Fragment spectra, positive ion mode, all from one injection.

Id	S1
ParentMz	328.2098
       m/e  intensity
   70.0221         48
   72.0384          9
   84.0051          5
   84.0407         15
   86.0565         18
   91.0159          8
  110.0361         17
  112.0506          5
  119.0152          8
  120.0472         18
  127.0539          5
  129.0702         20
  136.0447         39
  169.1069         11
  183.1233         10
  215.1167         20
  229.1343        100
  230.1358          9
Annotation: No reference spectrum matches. Formula: undetermined. Low-mass fragments fit 127.0539 C10H7+. Eluted at 2.3 min.

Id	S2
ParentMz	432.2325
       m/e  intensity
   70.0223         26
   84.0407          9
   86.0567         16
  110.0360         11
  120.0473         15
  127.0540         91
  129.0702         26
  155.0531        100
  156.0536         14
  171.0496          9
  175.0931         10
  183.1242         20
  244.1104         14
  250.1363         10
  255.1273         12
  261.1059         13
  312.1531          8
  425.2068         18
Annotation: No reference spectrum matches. Formula: undetermined. Low-mass fragments fit 127.0540 C10H7+. Eluted at 2.3 min.

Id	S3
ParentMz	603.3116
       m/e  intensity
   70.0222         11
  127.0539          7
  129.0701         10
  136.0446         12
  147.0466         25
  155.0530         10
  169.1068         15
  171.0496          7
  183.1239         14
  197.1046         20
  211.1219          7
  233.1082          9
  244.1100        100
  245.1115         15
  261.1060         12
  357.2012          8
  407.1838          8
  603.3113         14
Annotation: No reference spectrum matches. Formula: undetermined. Low-mass fragments fit 127.0539 C10H7+. Eluted at 2.4 min.

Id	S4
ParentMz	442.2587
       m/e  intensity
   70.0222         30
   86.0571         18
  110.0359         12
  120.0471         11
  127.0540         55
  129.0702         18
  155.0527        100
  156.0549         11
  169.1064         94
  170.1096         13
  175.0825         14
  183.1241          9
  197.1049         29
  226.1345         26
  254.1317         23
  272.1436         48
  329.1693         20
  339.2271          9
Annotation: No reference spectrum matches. Formula: undetermined. Low-mass fragments fit 127.0540 C10H7+. Eluted at 2.4 min.

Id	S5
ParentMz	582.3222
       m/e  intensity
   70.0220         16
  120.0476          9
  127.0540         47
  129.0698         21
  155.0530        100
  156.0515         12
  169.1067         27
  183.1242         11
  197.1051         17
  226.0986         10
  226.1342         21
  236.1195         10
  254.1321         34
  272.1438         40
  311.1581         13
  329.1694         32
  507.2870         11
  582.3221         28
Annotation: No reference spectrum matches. Formula: undetermined. Mass differences fit C2H5NO2 to 507.2870. Low-mass fragments fit 127.0540 C10H7+. Eluted at 2.4 min.

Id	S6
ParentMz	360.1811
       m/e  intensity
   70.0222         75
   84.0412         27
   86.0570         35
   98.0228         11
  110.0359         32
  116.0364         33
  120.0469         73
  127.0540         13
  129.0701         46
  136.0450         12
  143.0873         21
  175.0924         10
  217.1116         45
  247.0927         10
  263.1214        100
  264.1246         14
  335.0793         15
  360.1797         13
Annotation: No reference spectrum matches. Formula: undetermined. Low-mass fragments fit 127.0540 C10H7+. Eluted at 2.4 min.

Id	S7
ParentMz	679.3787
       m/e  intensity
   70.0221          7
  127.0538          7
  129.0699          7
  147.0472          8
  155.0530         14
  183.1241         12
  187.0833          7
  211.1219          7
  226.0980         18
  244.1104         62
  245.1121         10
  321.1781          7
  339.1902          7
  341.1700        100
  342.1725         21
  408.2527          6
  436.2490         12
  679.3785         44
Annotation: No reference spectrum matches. Formula: undetermined. Low-mass fragments fit 127.0538 C10H7+. Eluted at 2.5 min.

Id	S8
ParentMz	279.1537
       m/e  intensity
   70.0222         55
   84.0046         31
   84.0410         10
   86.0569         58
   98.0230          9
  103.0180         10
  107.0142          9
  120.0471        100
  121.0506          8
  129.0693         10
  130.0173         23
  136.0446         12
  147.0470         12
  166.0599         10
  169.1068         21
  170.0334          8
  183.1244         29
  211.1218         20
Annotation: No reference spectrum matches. Formula: undetermined. Eluted at 2.5 min.

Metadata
Source: Paenibacillus
Instrument: impact HD
Preparation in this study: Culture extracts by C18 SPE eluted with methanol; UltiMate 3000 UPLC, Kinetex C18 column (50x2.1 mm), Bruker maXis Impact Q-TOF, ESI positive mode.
Time: 96 h
Treatment: coffee extract
Medium: Nutrient Broth
Material: bacterial culture extract
Study: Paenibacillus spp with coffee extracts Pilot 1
Tags: Paenibacillus, Coffee
